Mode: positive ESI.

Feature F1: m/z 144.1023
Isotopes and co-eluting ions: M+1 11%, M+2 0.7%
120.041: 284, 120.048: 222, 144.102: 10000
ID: The ion is C7H14NO2+. A better scan would help confirm this. Eluted at 1.6 min. Energy setting: 15.

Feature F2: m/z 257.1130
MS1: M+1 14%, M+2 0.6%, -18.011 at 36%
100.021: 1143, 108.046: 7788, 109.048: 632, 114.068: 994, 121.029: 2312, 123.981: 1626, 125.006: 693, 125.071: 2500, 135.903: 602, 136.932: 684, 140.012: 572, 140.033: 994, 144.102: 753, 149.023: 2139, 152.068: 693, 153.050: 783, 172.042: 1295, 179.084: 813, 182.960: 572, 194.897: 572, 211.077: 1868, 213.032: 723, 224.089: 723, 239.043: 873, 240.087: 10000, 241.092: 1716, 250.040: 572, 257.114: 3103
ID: Mass differences fit NH3 to 240.087, C5H8O4 to 125.071. Ion formula probably C11H17N2O5+. Eluted at 1.6 min. Energy setting: 15.
Structure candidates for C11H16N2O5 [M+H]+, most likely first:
  1-(beta-Ribofuranosyl)-1,4-dihydronicotinamide, NC(=O)C1=CN(C2OC(CO)C(O)C2O)C=CC1 (0.38)
  NC(=O)C1=CN(C2OC(CO)C(O)C2O)CC=C1 (0.09)
  NC(=O)C1=CC=CN(C2OC(CO)C(O)C2O)C1 (0.06)
  not listed (0.47)

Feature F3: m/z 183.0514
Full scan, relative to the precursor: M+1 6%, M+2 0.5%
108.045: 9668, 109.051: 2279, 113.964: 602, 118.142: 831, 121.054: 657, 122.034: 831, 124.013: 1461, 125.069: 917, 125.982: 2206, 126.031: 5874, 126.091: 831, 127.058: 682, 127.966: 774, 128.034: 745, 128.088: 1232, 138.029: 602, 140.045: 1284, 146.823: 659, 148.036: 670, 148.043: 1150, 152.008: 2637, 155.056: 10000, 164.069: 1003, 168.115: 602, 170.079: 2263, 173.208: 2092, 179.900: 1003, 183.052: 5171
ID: Mass differences fit CO to 155.056, CH5N to 152.008, HNCO to 140.045. Tentatively 1-methyluric acid, Cn1c(=O)[nH]c2[nH]c(=O)[nH]c2c1=O or a related isomer (C6H6N4O3, [M+H]+). Eluted at 1.6 min. Energy setting: 15.

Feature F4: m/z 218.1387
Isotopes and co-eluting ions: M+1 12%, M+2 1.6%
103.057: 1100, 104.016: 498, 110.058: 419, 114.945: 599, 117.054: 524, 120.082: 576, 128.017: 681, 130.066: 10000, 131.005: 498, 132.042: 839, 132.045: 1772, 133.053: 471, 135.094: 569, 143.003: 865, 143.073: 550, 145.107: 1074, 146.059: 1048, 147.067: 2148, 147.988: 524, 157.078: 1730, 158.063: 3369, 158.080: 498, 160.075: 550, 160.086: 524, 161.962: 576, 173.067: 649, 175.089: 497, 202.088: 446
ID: Small ions: 117.054 C5H9O3+. Formula: undetermined. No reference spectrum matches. Eluted at 1.6 min. Energy setting: 15.

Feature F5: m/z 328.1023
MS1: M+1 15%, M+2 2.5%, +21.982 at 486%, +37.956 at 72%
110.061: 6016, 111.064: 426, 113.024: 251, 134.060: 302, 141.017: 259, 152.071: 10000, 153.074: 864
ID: Mass differences fit C6H8O6 to 152.071. Tentatively CC(=O)Nc1ccccc1OC1OC(C(=O)O)C(O)C(O)C1O or a related isomer (C14H17NO8, [M+H]+). Likely class: Organooxygen compounds. Eluted at 1.6 min. Energy setting: 15.
Structure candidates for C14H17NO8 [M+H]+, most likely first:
  CC(=O)Nc1ccccc1OC1OC(C(=O)O)C(O)C(O)C1O (0.41)
  Acetaminophen glucuronide, CC(=O)Nc1ccc(OC2OC(C(=O)O)C(O)C(O)C2O)cc1 (0.11)
  CC(=O)Nc1ccc(OC(=O)C2OC(O)C(O)C(O)C2O)cc1 (0.04)
  not listed (0.44)

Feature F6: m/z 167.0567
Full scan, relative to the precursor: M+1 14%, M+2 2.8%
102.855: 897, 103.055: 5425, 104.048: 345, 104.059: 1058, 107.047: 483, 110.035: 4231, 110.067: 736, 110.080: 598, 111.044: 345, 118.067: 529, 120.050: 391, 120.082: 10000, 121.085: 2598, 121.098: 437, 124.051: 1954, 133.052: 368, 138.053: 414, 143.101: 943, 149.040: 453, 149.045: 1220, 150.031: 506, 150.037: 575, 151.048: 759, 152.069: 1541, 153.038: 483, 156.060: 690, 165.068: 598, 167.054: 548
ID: Mass differences fit HNCO to 124.051. The ion is C6H7N4O2+. Some main peaks are unassigned, so the spectrum may be mixed. Eluted at 1.6 min. Energy setting: 15.

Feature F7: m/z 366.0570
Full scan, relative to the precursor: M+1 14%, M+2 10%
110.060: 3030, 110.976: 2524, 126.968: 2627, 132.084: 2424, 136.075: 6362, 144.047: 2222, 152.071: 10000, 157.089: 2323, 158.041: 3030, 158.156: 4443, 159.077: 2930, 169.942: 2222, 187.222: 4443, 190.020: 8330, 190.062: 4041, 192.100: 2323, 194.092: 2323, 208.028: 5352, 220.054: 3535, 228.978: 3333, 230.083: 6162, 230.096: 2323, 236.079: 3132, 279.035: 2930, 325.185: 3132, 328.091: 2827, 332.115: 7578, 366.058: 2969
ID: The ion is C14H17KNO8+. This ion alone may not settle the call. Eluted at 1.7 min. Energy setting: 15.

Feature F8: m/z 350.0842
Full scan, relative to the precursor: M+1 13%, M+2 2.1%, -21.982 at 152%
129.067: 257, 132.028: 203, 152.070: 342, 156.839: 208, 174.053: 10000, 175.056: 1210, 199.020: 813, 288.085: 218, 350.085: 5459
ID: Mass differences fit C6H8O6 to 174.053. Likely Acetaminophen glucuronide, CC(=O)Nc1ccc(OC2OC(C(=O)O)C(O)C(O)C2O)cc1 or a close isomer (C14H17NO8, [M+Na]+). Likely class: Organooxygen compounds. Eluted at 1.7 min. Energy setting: 15.
Structure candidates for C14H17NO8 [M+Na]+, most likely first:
  Acetaminophen glucuronide, CC(=O)Nc1ccc(OC2OC(C(=O)O)C(O)C(O)C2O)cc1 (0.50)
  not listed (0.50)

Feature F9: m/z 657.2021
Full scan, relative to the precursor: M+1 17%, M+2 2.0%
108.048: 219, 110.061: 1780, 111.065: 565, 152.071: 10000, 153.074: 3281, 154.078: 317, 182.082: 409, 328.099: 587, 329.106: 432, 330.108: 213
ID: Ion formula probably C28H35N2O16+. What was isolated is the M+2 isotope of that ion. Eluted at 1.7 min. Energy setting: 15.

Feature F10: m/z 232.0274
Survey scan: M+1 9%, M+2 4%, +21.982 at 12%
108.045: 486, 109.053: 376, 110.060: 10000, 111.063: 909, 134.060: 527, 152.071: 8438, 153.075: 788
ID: Mass differences fit SO3 to 152.071. [M+H]+ of C8H9NO5S, probably Paracetamol sulfate, CC(=O)Nc1ccc(OS(=O)(=O)O)cc1. Likely class: Organic sulfuric acids and derivatives. Eluted at 1.7 min. Energy setting: 15.
Structure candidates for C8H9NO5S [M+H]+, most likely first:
  Paracetamol sulfate, CC(=O)Nc1ccc(OS(=O)(=O)O)cc1 (0.76)
  not listed (0.24)

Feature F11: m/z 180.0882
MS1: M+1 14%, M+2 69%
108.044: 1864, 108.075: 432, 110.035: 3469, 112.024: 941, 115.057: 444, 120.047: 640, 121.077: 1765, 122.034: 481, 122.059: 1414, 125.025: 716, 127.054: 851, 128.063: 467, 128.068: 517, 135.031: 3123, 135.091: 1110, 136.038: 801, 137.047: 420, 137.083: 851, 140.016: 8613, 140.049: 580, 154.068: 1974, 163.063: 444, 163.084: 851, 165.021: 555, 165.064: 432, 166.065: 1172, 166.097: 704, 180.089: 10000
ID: Mass differences fit C2H7N to 135.031. The ion is C7H10N5O+. A better scan would help confirm this. Eluted at 1.8 min. Energy setting: 15.

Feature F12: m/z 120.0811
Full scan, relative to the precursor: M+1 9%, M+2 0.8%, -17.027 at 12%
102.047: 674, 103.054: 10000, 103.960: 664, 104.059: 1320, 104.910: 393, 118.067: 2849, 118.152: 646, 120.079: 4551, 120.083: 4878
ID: Mass differences fit NH3 to 103.054. Ion formula probably C8H10N+. A better scan would help confirm this. Eluted at 1.8 min. Energy setting: 15.

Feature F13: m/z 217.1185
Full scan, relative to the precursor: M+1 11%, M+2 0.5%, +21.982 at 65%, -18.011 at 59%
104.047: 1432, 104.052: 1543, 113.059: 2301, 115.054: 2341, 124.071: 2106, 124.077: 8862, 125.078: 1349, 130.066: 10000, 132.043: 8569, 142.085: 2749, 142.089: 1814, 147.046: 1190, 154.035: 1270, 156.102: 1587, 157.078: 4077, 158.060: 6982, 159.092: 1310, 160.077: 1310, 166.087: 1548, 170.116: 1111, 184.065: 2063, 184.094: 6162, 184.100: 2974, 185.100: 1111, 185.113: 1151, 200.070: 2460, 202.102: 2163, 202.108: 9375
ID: Ion formula probably C9H17N2O4+. This ion alone may not settle the call. Some main peaks are unassigned, so the spectrum may be mixed. Eluted at 1.8 min. Energy setting: 15.

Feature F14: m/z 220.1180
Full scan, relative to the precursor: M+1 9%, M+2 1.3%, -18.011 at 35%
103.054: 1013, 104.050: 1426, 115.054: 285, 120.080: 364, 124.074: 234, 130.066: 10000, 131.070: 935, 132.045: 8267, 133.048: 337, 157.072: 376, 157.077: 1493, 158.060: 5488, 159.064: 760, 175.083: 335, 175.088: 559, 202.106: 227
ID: [M+H]+ of C9H17NO5, probably pantothenic acid, CC(C)(CO)C(O)C(=O)NCCC(=O)O. Eluted at 1.8 min. Energy setting: 15.
Structure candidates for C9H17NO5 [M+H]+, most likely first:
  pantothenic acid, CC(C)(CO)C(O)C(=O)NCCC(=O)O (0.79)
  3-[(2,4-dihydroxy-4-methylpentanoyl)amino]propanoic acid, CC(C)(O)CC(O)C(=O)NCCC(=O)O (0.03)
  not listed (0.18)

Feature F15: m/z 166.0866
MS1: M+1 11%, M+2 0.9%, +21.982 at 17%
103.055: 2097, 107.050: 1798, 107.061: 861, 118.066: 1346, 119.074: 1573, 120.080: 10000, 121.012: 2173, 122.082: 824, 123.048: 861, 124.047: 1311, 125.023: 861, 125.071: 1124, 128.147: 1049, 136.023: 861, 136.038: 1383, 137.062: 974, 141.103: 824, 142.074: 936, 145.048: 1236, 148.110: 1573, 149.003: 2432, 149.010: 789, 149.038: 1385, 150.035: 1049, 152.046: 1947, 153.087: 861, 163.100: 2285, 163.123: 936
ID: Mass differences fit CH2O2 to 120.080. Ion C9H12NO2+, likely [M+H]+ of C9H11NO2; structure open. Eluted at 1.8 min. Energy setting: 15.
Structure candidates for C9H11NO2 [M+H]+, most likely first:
  Phenylalanine, NC(Cc1ccccc1)C(=O)O (0.21)
  not listed (0.79)

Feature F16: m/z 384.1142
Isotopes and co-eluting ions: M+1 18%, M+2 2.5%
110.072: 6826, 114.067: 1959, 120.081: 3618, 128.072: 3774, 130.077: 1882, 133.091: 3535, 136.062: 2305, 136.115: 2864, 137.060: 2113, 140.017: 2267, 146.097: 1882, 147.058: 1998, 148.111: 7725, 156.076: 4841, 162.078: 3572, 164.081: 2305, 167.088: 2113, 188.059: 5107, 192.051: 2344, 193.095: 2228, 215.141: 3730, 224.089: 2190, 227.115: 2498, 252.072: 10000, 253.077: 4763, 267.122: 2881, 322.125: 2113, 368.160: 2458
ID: Mass differences fit C5H8O4 to 252.072. Tentatively S-N6-succinyladenosine, O=C(O)CC(Nc1ncnc2c1ncn2C1OC(CO)C(O)C1O)C(=O)O or a related isomer (C14H17N5O8, [M+H]+). Eluted at 1.9 min. Energy setting: 15.
Structure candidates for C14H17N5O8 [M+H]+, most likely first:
  S-N6-succinyladenosine, O=C(O)CC(Nc1ncnc2c1ncn2C1OC(CO)C(O)C1O)C(=O)O (0.43)
  not listed (0.57)

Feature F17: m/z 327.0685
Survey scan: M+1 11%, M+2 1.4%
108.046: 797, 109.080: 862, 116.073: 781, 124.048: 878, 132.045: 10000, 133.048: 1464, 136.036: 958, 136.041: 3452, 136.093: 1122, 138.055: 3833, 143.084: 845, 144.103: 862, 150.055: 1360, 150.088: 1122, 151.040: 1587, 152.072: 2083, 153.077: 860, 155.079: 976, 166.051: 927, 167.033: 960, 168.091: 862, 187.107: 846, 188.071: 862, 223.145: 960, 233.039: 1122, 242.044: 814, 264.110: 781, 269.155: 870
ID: Ion formula probably C12H16NaO9+. The call may need more than this one scan. Some main peaks are unassigned, so the spectrum may be mixed. Eluted at 1.9 min. Energy setting: 15.

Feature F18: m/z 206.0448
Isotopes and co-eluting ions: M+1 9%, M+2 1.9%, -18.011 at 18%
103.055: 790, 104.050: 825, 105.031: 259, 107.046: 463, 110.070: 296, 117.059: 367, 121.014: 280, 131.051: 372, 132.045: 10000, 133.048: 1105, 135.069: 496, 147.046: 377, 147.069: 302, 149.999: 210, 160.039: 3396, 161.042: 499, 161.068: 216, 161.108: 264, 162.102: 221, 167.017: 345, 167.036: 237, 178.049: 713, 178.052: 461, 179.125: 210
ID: Mass differences fit CH2O2 to 160.039, C2H2O3 to 132.045. [M+H]+ of C10H7NO4; best candidate, uncertain: xanthurenic acid, O=C(O)c1cc(O)c2cccc(O)c2n1. Likely class: Quinolines and derivatives. Eluted at 1.9 min. Energy setting: 15.
Structure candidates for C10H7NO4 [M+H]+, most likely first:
  xanthurenic acid, O=C(O)c1cc(O)c2cccc(O)c2n1 (0.69)
  not listed (0.31)

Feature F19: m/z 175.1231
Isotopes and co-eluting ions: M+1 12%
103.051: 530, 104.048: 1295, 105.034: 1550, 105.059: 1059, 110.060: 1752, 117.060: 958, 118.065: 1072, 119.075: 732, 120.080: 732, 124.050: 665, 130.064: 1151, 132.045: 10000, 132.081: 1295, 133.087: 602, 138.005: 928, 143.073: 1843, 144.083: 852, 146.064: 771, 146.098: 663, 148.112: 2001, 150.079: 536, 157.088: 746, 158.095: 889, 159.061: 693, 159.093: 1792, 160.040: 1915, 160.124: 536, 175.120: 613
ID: Mass differences fit HCN to 148.112. Ion formula probably C11H15N2+. Some main peaks are unassigned, so the spectrum may be mixed. Eluted at 1.9 min. Energy setting: 15.

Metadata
Acquired on: Waters SYNAPT G2-S
